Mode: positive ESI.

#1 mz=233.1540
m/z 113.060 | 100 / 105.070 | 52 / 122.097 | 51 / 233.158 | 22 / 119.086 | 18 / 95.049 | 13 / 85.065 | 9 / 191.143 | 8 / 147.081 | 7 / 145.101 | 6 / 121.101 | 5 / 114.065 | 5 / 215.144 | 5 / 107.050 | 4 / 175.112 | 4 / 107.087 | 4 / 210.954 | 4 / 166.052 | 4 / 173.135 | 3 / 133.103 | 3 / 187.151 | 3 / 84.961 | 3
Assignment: Ion formula probably C15H21O2+. Observed at 199 s.
Peak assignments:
  m/z 215.144 C15H19O+
  m/z 191.143 C13H19O+
  m/z 175.112 C12H15O+
  m/z 147.081 C10H11O+
  m/z 145.101 C11H13+
  m/z 119.086 C9H11+
  m/z 113.060 C6H9O2+
  m/z 107.050 C7H7O+
  m/z 105.070 C8H9+
  m/z 95.049 C6H7O+
  m/z 85.065 C5H9O+
Possible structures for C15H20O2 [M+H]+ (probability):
  1-(2,4,6-trimethylphenyl)hexane-1,5-dione, CC(=O)CCCC(=O)c1c(C)cc(C)cc1C: 0.13
  other: 0.87

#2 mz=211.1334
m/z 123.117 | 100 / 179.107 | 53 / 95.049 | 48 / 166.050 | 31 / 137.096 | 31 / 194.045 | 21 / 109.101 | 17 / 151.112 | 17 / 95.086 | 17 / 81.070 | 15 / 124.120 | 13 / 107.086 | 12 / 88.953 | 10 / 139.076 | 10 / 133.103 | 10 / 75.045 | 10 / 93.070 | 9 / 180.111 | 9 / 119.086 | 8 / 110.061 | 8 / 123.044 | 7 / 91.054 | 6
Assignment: C12H19O3+; most likely C12H18O3 as [M+H]+. No structure assigned. Observed at 200 s.
Peak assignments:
  m/z 179.107 C11H15O2+
  m/z 151.112 C10H15O+
  m/z 139.076 C8H11O2+
  m/z 137.096 C9H13O+
  m/z 123.117 C9H15+
  m/z 123.044 C7H7O2+
  m/z 119.086 C9H11+
  m/z 109.101 C8H13+
  m/z 107.086 C8H11+
  m/z 95.086 C7H11+
  m/z 95.049 C6H7O+
  m/z 93.070 C7H9+
  m/z 91.054 C7H7+
  m/z 81.070 C6H9+
  m/z 75.045 C3H7O2+

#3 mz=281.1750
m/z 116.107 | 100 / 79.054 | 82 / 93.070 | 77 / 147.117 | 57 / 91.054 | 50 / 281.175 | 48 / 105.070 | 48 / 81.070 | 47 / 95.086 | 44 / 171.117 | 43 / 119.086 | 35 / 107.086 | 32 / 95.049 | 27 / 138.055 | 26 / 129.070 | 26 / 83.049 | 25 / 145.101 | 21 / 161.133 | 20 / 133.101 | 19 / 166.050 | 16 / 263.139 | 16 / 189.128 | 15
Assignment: Ion formula probably C16H25O4+. Observed at 201 s.
Peak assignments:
  m/z 281.175 C16H25O4+ (precursor)
  m/z 189.128 C13H17O+
  m/z 171.117 C13H15+
  m/z 161.133 C12H17+
  m/z 147.117 C11H15+
  m/z 145.101 C11H13+
  m/z 133.101 C10H13+
  m/z 129.070 C10H9+
  m/z 119.086 C9H11+
  m/z 107.086 C8H11+
  m/z 105.070 C8H9+
  m/z 95.086 C7H11+
  m/z 95.049 C6H7O+
  m/z 93.070 C7H9+
  m/z 91.054 C7H7+
  m/z 83.049 C5H7O+
  m/z 81.070 C6H9+
  m/z 79.054 C6H7+
Possible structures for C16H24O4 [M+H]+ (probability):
  CC1CCCC=CC2CC(O)CC2C(O)C=CC(=O)O1: 0.20
  other: 0.80

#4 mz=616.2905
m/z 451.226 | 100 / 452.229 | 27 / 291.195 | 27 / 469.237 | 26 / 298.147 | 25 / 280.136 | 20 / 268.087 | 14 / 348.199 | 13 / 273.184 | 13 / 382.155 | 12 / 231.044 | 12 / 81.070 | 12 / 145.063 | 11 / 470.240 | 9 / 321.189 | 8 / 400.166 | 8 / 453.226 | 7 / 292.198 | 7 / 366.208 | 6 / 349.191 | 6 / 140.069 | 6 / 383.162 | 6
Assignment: Ion formula probably C28H46N3O10S+. This ion alone may not settle the call. Observed at 203 s.
Peak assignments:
  m/z 469.237 C23H37N2O6S+
  m/z 451.226 C23H35N2O5S+
  m/z 383.162 C18H27N2O5S+
  m/z 382.155 C18H26N2O5S+•
  m/z 366.208 C20H32NO3S+
  m/z 348.199 C20H30NO2S+
  m/z 321.189 C19H29O2S+
  m/z 298.147 C15H24NO3S+
  m/z 291.195 C18H27O3+
  m/z 280.136 C15H22NO2S+
  m/z 273.184 C18H25O2+
  m/z 268.087 C18H10N3+
  m/z 145.063 C8H7N3+•
  m/z 81.070 C6H9+

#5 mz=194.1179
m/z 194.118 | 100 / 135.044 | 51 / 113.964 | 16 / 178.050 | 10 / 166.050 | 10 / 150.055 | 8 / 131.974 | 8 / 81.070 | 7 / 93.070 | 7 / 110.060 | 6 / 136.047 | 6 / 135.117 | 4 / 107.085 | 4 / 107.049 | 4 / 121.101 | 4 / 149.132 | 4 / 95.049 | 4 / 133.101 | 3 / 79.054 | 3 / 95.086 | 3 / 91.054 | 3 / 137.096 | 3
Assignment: C11H16NO2+; most likely C11H15NO2 as [M+H]+. No structure assigned. Observed at 204 s.
Peak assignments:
  m/z 194.118 C11H16NO2+ (precursor)
  m/z 150.055 C8H8NO2+
  m/z 137.096 C9H13O+
  m/z 135.117 C10H15+
  m/z 135.044 C8H7O2+
  m/z 133.101 C10H13+
  m/z 110.060 C6H8NO+
  m/z 107.085 C8H11+
  m/z 107.049 C7H7O+
  m/z 95.086 C7H11+
  m/z 95.049 C6H7O+
  m/z 93.070 C7H9+
  m/z 91.054 C7H7+
  m/z 81.070 C6H9+
  m/z 79.054 C6H7+

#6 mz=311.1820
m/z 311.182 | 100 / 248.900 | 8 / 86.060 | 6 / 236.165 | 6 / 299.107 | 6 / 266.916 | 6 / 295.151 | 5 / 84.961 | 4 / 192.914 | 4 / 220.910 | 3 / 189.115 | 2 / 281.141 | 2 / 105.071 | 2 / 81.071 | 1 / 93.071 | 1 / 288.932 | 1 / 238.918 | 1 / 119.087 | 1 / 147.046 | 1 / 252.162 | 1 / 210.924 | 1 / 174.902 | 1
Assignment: Small ions: 105.071 C8H9+, 93.071 C7H9+, 86.060 C4H8NO+, 81.071 C6H9+. Observed at 205 s.

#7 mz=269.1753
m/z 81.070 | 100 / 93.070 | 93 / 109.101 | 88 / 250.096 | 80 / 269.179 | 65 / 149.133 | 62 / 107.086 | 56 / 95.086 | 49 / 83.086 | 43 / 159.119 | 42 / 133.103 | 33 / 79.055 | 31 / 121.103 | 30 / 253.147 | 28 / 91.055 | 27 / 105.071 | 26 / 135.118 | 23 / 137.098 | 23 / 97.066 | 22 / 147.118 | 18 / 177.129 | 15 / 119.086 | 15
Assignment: Small ions: 149.133 C11H17+, 119.086 C9H11+, 109.101 C8H13+, 107.086 C8H11+, 95.086 C7H11+, 93.070 C7H9+, 81.070 C6H9+. Formula candidates: C15H25O4+ (40% of fragment height). Observed at 208 s.

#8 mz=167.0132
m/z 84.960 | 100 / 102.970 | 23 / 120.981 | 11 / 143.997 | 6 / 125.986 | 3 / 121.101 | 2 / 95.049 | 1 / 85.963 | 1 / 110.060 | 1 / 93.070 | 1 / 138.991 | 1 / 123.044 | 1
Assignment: Reads as inorganic or metal-containing ion. Observed at 209 s.

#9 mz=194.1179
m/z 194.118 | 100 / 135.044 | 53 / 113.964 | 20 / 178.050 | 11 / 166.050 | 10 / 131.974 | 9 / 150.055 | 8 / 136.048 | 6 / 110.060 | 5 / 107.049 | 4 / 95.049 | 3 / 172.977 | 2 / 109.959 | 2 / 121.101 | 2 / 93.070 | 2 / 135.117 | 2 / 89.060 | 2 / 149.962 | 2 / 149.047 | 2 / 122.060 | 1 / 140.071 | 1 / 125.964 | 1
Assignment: C11H16NO2+; most likely C11H15NO2 as [M+H]+. No structure assigned. Observed at 210 s.
Peak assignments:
  m/z 194.118 C11H16NO2+ (precursor)
  m/z 150.055 C8H8NO2+
  m/z 135.044 C8H7O2+
  m/z 110.060 C6H8NO+
  m/z 107.049 C7H7O+
  m/z 95.049 C6H7O+

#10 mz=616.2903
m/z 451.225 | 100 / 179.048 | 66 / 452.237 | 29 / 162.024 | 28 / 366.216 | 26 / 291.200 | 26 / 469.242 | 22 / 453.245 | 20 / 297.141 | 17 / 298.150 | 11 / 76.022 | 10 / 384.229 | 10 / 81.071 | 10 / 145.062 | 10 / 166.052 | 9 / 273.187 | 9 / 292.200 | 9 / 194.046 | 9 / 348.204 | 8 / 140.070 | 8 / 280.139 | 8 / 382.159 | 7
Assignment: Ion formula probably C28H46N3O10S+. This ion alone may not settle the call. Observed at 210 s.
Peak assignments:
  m/z 453.245 C19H37N2O10+
  m/z 452.237 C26H34N3O2S+
  m/z 384.229 C22H30N3O3+
  m/z 366.216 C19H30N2O5+•
  m/z 298.150 C11H24NO8+
  m/z 297.141 C18H21N2S+
  m/z 291.200 C15H31O3S+
  m/z 280.139 C11H22NO7+
  m/z 273.187 C15H29O2S+
  m/z 162.024 C8H6N2S+•
  m/z 140.070 C7H10NO2+
  m/z 81.071 C6H9+
  m/z 76.022 C2H6NS+

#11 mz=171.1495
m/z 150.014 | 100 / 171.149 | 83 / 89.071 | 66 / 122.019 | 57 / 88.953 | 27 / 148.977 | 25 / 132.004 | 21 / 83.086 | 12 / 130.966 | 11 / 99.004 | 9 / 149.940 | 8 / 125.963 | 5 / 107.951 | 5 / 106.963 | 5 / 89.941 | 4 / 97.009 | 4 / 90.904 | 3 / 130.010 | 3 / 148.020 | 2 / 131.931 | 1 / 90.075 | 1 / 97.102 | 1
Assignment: Ion formula probably C9H19N2O+. The call may need more than this one scan. Much of the strong signal is not assigned to this ion. Observed at 211 s.

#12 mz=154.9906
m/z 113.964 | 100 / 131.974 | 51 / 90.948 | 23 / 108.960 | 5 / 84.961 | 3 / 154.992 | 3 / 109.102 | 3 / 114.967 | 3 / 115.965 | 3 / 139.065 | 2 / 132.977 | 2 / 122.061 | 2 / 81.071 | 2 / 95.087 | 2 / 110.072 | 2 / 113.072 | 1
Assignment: Reads as inorganic or metal-containing ion. Observed at 211 s.

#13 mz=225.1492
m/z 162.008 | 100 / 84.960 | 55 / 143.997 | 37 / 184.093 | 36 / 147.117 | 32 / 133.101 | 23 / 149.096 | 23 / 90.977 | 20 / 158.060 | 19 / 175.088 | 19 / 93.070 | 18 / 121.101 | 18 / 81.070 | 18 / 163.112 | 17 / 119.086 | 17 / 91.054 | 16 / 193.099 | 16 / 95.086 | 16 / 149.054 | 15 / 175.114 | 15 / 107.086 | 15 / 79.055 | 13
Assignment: Ion formula probably C13H21O3+. Much of the strong signal is not assigned to this ion. Observed at 213 s.

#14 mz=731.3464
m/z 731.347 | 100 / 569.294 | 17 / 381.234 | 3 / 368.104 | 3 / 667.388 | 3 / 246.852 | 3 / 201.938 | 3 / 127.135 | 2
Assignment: C33H56NaO16+; most likely C33H56O16 as [M+Na]+. No structure assigned. This ion alone may not settle the call. Observed at 213 s.
Peak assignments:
  m/z 731.347 C33H56NaO16+ (precursor)
  m/z 569.294 C27H46NaO11+
  m/z 368.104 C24H16O4+•

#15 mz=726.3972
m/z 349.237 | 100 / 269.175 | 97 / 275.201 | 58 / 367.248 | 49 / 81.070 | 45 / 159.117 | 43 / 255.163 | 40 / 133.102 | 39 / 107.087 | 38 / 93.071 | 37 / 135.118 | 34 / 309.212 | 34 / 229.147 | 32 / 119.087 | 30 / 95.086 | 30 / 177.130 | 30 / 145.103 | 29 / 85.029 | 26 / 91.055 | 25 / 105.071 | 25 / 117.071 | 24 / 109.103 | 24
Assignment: Small ions: 159.117 C12H15+, 133.102 C10H13+, 81.070 C6H9+. Observed at 213 s.

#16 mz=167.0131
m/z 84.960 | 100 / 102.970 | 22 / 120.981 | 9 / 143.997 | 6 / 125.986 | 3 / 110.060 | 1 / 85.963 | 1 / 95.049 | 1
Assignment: Reads as inorganic or metal-containing ion. Observed at 216 s.

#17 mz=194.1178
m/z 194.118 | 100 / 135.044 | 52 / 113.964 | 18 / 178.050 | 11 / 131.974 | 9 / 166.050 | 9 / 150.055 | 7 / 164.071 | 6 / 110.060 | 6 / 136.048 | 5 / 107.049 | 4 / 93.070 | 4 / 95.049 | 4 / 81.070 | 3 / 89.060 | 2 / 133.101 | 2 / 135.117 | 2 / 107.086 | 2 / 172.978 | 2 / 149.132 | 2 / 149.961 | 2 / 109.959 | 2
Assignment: C11H16NO2+; most likely C11H15NO2 as [M+H]+. No structure assigned. Observed at 216 s.
Peak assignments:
  m/z 194.118 C11H16NO2+ (precursor)
  m/z 164.071 C9H10NO2+
  m/z 150.055 C8H8NO2+
  m/z 135.117 C10H15+
  m/z 135.044 C8H7O2+
  m/z 133.101 C10H13+
  m/z 110.060 C6H8NO+
  m/z 107.049 C7H7O+
  m/z 95.049 C6H7O+
  m/z 93.070 C7H9+
  m/z 81.070 C6H9+

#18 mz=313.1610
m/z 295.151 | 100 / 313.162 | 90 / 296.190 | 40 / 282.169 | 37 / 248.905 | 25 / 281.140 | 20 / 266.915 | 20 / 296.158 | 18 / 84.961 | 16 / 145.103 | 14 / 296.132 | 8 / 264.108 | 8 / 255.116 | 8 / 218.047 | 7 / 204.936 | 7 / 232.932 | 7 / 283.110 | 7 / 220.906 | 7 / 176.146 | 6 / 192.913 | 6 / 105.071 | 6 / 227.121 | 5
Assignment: Ion formula probably C14H26NaO6+. A better scan would help confirm this. Observed at 217 s.

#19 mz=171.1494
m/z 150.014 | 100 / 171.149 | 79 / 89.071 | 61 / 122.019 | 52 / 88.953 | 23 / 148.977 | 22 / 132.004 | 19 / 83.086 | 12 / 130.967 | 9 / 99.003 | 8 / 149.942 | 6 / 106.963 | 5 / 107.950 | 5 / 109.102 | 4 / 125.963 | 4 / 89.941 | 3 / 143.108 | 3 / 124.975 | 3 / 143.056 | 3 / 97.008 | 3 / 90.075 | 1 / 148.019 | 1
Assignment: Ion formula probably C9H19N2O+. The call may need more than this one scan. Much of the strong signal is not assigned to this ion. Observed at 218 s.

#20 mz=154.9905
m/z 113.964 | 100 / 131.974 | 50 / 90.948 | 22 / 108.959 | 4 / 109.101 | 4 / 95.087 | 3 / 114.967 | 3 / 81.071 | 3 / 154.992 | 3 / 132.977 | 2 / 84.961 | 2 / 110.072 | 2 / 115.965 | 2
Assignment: Reads as inorganic or metal-containing ion. Observed at 218 s.

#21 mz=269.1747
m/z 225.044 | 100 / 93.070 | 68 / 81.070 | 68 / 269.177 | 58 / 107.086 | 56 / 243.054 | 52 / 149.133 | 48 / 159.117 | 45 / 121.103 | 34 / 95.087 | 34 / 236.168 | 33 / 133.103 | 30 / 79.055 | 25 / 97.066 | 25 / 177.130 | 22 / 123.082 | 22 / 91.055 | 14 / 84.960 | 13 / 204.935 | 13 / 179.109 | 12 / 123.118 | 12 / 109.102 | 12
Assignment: Small ions: 149.133 C11H17+, 107.086 C8H11+, 93.070 C7H9+, 91.055 C7H7+, 81.070 C6H9+, 79.055 C6H7+. Observed at 218 s.

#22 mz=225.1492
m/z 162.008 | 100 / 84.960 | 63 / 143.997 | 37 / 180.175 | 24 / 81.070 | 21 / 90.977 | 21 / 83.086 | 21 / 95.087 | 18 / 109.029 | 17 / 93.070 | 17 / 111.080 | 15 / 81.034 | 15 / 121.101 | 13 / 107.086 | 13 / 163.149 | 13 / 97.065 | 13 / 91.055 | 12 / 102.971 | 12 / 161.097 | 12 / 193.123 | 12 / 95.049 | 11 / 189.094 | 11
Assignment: Ion formula probably C13H21O3+. Much of the strong signal is not assigned to this ion. Observed at 221 s.

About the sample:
Sample origin: Zea mays
Acquired on: Q-Exactive
Preparation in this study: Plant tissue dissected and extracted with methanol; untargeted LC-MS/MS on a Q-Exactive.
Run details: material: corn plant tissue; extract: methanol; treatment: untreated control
Title: Corn-Bacillus Interaction V
Keywords: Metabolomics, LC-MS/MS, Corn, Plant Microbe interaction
